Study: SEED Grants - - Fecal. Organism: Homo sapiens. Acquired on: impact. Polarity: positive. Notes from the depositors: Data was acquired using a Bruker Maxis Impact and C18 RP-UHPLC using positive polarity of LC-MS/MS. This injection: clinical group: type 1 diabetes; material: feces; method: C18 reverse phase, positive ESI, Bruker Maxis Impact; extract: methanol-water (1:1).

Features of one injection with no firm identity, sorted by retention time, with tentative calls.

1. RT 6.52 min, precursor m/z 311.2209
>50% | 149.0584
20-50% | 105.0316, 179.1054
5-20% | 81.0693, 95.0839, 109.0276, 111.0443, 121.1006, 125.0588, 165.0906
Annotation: Ion formula probably C18H31O4+. This spectrum alone may not be enough to confirm it. Confidence 0.55.
Peak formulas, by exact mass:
  m/z 179.1054 C11H15O2+
  m/z 165.0906 C10H13O2+
  m/z 149.0584 C9H9O2+
  m/z 125.0588 C7H9O2+
  m/z 121.1006 C9H13+
  m/z 111.0443 C6H7O2+
  m/z 109.0276 C6H5O2+
  m/z 105.0316 C7H5O+
  m/z 95.0839 C7H11+
  m/z 81.0693 C6H9+

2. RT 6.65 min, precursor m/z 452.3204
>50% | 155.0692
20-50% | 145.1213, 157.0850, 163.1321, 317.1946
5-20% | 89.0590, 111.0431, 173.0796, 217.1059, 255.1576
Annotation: [M+NH4]+ of C22H42O8; best candidate, uncertain: Bis[2-(2-butoxyethoxy)ethyl] hexandioate, CCCCOCCOCCOC(=O)CCCCC(=O)OCCOCCOCCCC. Confidence 0.67.
Peak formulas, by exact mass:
  m/z 217.1059 C10H17O5+
  m/z 173.0796 C8H13O4+
  m/z 163.1321 C8H19O3+
  m/z 157.0850 C8H13O3+
  m/z 155.0692 C8H11O3+
  m/z 145.1213 C8H17O2+
  m/z 111.0431 C6H7O2+
  m/z 89.0590 C4H9O2+
Structure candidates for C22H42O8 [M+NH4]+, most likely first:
  Bis[2-(2-butoxyethoxy)ethyl] hexandioate, CCCCOCCOCCOC(=O)CCCCC(=O)OCCOCCOCCCC: 0.67
  bis[2-[2-(2-methylpropoxy)ethoxy]ethyl] hexanedioate, CC(C)COCCOCCOC(=O)CCCCC(=O)OCCOCCOCC(C)C: 0.05
  other: 0.28

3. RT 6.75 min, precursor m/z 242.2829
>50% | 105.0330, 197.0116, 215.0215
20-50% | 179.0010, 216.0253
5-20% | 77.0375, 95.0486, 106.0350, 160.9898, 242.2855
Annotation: Ion formula probably C16H36N+. A better scan would help confirm this. Much of the strong signal is not assigned to this ion.

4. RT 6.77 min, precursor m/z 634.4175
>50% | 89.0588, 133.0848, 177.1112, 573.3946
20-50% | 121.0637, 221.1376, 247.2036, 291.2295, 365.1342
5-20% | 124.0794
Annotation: Fragments with one fitting formula: 89.0588 C4H9O2+. Ranked ion formulas (unconfirmed): C32H60NO11+, score 0.14. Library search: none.

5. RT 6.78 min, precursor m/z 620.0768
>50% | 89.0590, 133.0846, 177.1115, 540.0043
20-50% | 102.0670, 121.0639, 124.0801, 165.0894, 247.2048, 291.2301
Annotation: Fragments with one fitting formula: 89.0590 C4H9O2+. No confident formula. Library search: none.

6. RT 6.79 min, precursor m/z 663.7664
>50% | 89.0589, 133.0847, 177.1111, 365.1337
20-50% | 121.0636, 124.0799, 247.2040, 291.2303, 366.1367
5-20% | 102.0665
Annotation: Fragments with one fitting formula: 89.0589 C4H9O2+. No confident formula. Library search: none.

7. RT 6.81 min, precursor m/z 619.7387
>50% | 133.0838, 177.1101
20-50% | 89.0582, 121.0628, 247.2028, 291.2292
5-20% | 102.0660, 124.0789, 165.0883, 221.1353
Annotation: Fragments with one fitting formula: 89.0582 C4H9O2+. No confident formula. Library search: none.

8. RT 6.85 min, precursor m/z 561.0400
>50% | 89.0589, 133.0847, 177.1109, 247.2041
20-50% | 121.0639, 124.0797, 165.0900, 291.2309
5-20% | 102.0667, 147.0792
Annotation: Fragments with one fitting formula: 89.0589 C4H9O2+. No confident formula. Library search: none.

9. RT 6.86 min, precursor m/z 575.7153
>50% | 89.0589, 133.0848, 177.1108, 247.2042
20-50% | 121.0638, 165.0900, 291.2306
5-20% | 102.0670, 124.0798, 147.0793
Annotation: Fragments with one fitting formula: 89.0589 C4H9O2+. No confident formula. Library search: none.

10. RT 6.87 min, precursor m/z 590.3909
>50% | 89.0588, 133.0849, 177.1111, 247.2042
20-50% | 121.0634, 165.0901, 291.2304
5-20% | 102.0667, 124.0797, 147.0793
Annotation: Fragments with one fitting formula: 89.0588 C4H9O2+. No confident formula. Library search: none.

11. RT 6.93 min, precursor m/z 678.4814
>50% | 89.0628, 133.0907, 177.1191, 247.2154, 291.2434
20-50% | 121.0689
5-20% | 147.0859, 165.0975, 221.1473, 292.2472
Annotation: Ion formula probably C35H68NO11+. This spectrum alone may not be enough to confirm it. Much of the strong signal is not assigned to this ion.

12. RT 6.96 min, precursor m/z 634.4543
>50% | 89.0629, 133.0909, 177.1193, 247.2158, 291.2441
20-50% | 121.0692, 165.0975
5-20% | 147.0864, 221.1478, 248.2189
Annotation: The ion is C33H64NO10+. Much of the strong signal is not assigned to this ion.

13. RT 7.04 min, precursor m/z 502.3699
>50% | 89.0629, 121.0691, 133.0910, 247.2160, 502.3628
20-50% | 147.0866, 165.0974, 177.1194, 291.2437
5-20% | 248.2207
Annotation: Ion formula probably C27H52NO7+. This spectrum alone may not be enough to confirm it.

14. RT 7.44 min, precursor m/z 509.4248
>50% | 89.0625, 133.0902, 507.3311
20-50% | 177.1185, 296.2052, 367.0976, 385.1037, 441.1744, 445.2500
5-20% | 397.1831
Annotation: No confident formula. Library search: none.

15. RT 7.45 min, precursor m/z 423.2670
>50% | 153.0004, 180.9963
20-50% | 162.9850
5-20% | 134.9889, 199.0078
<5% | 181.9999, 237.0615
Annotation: Ranked ion formulas (unconfirmed): C23H39N2O3S+, score 0.17. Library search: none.

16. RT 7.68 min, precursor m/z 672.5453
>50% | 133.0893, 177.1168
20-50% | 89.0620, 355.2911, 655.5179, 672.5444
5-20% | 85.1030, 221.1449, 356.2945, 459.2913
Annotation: Ion formula probably C38H74NO8+. This spectrum alone may not be enough to confirm it.

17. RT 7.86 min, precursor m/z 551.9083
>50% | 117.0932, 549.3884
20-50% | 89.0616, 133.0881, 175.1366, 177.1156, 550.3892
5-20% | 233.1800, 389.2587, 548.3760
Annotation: No confident formula. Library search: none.

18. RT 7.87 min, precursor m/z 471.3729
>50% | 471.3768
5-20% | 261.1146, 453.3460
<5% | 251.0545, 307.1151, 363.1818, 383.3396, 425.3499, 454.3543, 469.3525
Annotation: No confident formula. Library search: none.

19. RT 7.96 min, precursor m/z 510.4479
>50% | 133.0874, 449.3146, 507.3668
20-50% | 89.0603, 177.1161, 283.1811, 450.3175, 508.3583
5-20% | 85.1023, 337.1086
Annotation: Fragments with one fitting formula: 89.0603 C4H9O2+, 85.1023 C6H13+. No confident formula. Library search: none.

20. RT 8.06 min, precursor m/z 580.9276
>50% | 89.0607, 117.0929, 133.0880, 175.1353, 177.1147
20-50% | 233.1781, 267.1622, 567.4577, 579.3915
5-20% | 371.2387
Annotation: Fragments with one fitting formula: 89.0607 C4H9O2+. No confident formula. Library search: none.

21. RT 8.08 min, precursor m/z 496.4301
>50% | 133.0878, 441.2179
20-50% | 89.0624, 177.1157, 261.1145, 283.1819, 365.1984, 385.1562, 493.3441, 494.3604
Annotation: No confident formula. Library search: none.

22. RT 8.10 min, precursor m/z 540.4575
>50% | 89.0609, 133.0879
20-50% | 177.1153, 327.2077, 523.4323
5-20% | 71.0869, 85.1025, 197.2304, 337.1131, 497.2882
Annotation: Neutral losses: NH3 to 523.4323. Fragments with one fitting formula: 89.0609 C4H9O2+, 85.1025 C6H13+, 71.0869 C5H11+. No confident formula. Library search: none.

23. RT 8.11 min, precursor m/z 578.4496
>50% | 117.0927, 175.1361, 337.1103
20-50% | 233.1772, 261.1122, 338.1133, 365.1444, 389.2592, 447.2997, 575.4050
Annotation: No confident formula. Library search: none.

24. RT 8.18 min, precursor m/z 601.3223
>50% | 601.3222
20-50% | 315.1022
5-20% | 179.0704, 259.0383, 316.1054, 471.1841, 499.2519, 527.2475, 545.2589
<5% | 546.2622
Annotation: Neutral losses: C4H8 to 545.2589. Ranked ion formulas (unconfirmed): C30H49O12+, score 0.34. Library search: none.

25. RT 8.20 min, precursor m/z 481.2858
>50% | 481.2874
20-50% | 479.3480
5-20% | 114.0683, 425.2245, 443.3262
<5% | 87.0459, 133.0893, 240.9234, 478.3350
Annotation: Ion formula probably C32H37N2O2+. A better scan would help confirm this.

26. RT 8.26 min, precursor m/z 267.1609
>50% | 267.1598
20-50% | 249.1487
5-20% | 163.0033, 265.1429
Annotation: Likely formula C15H22O4 ([M+H]+, ion C15H23O4+). A better scan would help confirm this. Confidence 0.81.
Peak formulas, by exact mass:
  m/z 267.1598 precursor
  m/z 249.1487 C15H21O3+

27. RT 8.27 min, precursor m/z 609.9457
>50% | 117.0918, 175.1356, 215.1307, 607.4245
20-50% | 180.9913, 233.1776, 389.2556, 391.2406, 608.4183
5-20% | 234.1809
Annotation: No confident formula. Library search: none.

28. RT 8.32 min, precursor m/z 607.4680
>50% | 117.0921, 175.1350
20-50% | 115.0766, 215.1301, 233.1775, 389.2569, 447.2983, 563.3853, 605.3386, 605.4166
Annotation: Fragments with one fitting formula: 117.0921 C6H13O2+, 115.0766 C6H11O2+. No confident formula. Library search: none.

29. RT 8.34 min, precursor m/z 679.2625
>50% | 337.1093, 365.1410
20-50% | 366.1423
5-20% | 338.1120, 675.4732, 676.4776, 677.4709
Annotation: Ranked ion formulas (unconfirmed): C33H43O15+, score 0.20. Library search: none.

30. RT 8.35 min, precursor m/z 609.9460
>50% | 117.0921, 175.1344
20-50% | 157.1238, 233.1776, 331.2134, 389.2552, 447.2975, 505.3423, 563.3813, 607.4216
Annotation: No confident formula. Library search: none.

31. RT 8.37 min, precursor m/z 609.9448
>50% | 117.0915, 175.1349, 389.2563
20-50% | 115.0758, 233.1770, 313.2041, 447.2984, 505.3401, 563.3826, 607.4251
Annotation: No confident formula. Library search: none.

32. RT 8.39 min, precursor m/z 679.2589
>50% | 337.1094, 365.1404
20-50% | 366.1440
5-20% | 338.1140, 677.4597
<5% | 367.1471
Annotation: Ranked ion formulas (unconfirmed): C33H43O15+, score 0.42. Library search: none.

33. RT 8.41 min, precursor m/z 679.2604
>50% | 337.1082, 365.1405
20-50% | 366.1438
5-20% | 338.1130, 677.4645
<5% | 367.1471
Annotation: Ranked ion formulas (unconfirmed): C33H43O15+, score 0.41. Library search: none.

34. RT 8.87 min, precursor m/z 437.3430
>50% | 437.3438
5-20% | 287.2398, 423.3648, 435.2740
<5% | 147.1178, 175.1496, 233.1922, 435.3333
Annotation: Ion formula probably C30H45O2+. A better scan would help confirm this.
